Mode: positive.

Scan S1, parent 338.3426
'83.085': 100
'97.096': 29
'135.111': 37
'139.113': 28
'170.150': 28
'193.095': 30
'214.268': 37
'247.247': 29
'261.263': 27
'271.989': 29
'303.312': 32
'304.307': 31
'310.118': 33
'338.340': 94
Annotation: Tentative composition C22H44NO+. Retention time: 7.0 min.

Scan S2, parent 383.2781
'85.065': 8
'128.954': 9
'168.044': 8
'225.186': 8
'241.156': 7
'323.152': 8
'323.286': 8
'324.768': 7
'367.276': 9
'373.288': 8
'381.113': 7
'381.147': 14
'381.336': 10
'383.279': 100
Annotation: Tentative composition C22H39O5+. This scan alone may not settle the call. Retention time: 7.2 min.

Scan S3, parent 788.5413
'87.044': 22 <C4H7O2+>
'166.056': 10
'170.077': 7
'184.075': 100 <C12H10NO+>
'185.082': 9 <C9H13O4+>
'195.021': 12 <C9H8O3P+>
'324.872': 10
'423.506': 9
'442.462': 8 <C28H60NO2+>
'595.223': 13
'630.950': 13
'652.218': 9
'747.492': 14
'788.539': 20 <C42H79NO10P+ (precursor)>
Annotation: Tentative composition C42H79NO10P+. Estimated probability 0.58. Retention time: 6.6 min.

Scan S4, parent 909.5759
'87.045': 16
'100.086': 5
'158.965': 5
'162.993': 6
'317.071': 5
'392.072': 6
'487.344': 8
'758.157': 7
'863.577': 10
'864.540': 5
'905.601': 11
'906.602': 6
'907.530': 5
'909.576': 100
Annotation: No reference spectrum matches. No formula scored well. By mass alone: 100.086 C4H10N3+, 87.045 C4H7O2+. Retention time: 7.0 min.

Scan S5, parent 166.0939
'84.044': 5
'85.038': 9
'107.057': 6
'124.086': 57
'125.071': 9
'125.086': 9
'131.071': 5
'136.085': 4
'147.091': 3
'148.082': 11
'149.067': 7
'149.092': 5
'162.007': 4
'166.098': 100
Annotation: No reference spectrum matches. Ranked ion formulas (unconfirmed): C6H13N3NaO+ 0.17. Losses from the precursor: NH3 to 149.067. By mass alone: 149.092 C5H13N2O3+. Retention time: 7.2 min.

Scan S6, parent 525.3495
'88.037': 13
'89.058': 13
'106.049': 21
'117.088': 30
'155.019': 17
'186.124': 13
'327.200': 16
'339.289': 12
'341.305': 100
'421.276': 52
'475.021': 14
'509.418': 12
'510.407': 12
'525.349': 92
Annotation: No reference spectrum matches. No formula scored well. By mass alone: 106.049 C3H8NO3+. Retention time: 6.7 min.

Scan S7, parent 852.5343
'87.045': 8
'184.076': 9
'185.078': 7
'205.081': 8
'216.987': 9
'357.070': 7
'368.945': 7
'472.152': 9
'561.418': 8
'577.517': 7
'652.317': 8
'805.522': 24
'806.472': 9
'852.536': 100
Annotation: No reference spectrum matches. No formula scored well. By mass alone: 87.045 C4H7O2+. Retention time: 6.8 min.

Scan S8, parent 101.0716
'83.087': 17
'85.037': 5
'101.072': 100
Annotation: The ion is C4H9N2O+. This scan alone may not settle the call. Retention time: 7.8 min.

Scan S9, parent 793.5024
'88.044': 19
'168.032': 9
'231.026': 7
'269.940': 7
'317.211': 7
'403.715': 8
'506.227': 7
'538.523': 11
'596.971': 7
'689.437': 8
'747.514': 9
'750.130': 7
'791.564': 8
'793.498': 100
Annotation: Tentative composition C42H75NaO10P+. Another ion of the same compound would help confirm this. Retention time: 6.6 min.

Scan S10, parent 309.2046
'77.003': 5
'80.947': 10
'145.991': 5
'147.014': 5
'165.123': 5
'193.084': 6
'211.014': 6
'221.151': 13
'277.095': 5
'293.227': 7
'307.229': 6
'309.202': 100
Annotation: Tentatively 2,2,4-Trimethyl-1,3-pentadienol diisobutyrate, CC(C)C(=O)OCC(C)(C)C(OC(=O)C(C)C)C(C)C (C16H30O4, [M+Na]+). Retention time: 6.5 min.

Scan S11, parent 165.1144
'83.063': 10
'110.081': 5
'120.007': 11
'123.080': 9
'123.855': 10
'124.088': 100 <C6H10N3+ (C2H3N lost)>
'125.950': 6
'143.999': 7
'165.114': 14 <C8H13N4+ (precursor)>
Annotation: Tentative composition C8H13N4+. Estimated probability 0.52. Retention time: 7.3 min.

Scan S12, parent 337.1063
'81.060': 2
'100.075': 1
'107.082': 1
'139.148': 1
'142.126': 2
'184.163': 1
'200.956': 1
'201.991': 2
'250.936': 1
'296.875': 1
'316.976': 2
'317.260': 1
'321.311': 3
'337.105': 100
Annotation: Tentative composition C18H18NaO5+. This scan alone may not settle the call. Retention time: 7.0 min.

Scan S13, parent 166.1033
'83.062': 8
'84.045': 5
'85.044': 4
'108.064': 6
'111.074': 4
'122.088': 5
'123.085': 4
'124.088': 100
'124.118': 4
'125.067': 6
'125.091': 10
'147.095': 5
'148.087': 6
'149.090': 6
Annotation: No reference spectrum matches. No formula scored well. By mass alone: 108.064 C3H10NO3+. Retention time: 7.9 min.

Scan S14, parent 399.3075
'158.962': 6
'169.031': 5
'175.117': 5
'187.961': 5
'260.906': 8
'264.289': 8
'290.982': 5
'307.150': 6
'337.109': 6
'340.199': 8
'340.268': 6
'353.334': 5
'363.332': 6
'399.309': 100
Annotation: Tentative composition C21H44NaO5+. Another ion of the same compound would help confirm this. Retention time: 6.5 min.

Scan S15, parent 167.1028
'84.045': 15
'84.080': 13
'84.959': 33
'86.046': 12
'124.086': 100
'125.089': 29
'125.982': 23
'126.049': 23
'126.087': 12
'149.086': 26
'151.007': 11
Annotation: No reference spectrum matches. No formula scored well. Retention time: 7.3 min.

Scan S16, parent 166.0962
'83.058': 5
'84.957': 5
'85.040': 4 <C3H5N2O+ (C5H7N lost)>
'124.086': 68 <C6H10N3+ (C2H2O lost)>
'125.074': 6
'127.051': 5
'139.062': 4
'143.997': 6
'150.069': 6
'166.097': 100 <C8H12N3O+ (precursor)>
Annotation: Tentative composition C8H12N3O+. This scan alone may not settle the call. Estimated probability 0.51. Retention time: 7.2 min.

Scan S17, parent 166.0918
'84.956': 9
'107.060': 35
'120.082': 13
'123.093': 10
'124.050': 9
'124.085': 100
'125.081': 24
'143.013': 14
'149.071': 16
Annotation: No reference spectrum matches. No formula scored well. Retention time: 7.1 min.

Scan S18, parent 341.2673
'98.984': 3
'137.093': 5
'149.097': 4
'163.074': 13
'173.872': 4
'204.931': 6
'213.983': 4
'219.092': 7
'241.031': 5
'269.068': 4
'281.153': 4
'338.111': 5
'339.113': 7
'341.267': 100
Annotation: Tentative composition C20H37O4+. This scan alone may not settle the call. Retention time: 6.5 min.

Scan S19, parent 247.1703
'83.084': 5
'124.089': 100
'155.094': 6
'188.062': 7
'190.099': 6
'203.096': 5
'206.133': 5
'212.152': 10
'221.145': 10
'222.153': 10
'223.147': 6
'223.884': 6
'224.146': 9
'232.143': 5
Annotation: Tentative composition C16H23O2+. This scan alone may not settle the call. Estimated probability 0.86. Retention time: 8.1 min.

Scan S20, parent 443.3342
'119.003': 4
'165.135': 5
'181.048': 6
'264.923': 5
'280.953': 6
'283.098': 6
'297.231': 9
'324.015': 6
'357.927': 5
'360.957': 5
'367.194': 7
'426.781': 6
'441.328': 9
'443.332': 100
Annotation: Tentative composition C23H48NaO6+. Another ion of the same compound would help confirm this. Retention time: 6.5 min.

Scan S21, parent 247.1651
'124.087': 100 <C6H10N3+>
'125.068': 5
'139.989': 5
'148.087': 6 <C8H10N3+ (C4H9N3 lost)>
'165.118': 6
'177.027': 8
'189.983': 6
'190.983': 5
'203.147': 9
'217.919': 11
'221.154': 16
'228.036': 7
Annotation: Tentative composition C12H19N6+. This scan alone may not settle the call. Estimated probability 0.74. Retention time: 7.5 min.

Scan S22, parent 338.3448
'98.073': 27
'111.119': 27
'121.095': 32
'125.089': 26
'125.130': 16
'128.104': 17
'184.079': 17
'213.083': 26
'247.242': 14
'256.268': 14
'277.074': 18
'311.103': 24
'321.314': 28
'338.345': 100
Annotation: Tentative composition C22H44NO+. This scan alone may not settle the call. Retention time: 7.6 min.

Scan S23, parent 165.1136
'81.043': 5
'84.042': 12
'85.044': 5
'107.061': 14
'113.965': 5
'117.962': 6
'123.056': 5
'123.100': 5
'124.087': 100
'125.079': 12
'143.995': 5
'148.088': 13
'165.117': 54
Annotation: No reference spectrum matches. Ranked ion formulas (unconfirmed): C8H13N4+ 0.38. Retention time: 8.1 min.

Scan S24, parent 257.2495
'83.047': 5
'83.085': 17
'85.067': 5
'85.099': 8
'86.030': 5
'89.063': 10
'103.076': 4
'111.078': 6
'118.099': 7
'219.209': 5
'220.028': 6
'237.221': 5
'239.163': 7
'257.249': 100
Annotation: The ion is C16H33O2+. This scan alone may not settle the call. Retention time: 7.5 min.

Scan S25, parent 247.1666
'108.998': 9
'111.111': 7
'124.088': 100 <C6H10N3+>
'159.989': 5
'165.085': 6
'178.101': 6
'206.146': 12
'214.840': 7
'217.143': 8
'217.804': 6
'221.151': 7 <C10H17N6+ (C2H2 lost)>
'222.148': 7
'238.761': 6
'247.169': 16 <C12H19N6+ (precursor)>
Annotation: The ion is C12H19N6+. This scan alone may not settle the call. Estimated probability 0.93. Retention time: 8.0 min.

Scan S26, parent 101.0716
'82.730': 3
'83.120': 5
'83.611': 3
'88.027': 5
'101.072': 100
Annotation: Tentative composition C4H9N2O+. This scan alone may not settle the call. Retention time: 8.2 min.

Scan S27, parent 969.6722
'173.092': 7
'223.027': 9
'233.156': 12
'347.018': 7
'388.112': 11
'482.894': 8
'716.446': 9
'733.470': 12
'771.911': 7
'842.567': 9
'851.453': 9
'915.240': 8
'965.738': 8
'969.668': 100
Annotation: Tentative composition C48H98NaO17+. Another ion of the same compound would help confirm this. Retention time: 6.4 min.

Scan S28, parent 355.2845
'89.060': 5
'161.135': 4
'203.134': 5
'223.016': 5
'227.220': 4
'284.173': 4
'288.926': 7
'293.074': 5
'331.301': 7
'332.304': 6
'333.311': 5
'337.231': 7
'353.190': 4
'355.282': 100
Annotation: Tentative composition C21H39O4+. This scan alone may not settle the call. Retention time: 6.5 min.

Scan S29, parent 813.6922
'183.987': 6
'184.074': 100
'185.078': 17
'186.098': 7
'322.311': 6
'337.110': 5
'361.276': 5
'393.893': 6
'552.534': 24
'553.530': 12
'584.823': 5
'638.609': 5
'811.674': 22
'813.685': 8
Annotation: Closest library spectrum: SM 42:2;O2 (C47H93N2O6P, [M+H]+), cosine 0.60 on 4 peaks; too weak to name it. No formula scored well. Retention time: 6.7 min.

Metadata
Acquired on: impact
This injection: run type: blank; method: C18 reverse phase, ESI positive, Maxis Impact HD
Title: Malawi Legume Study
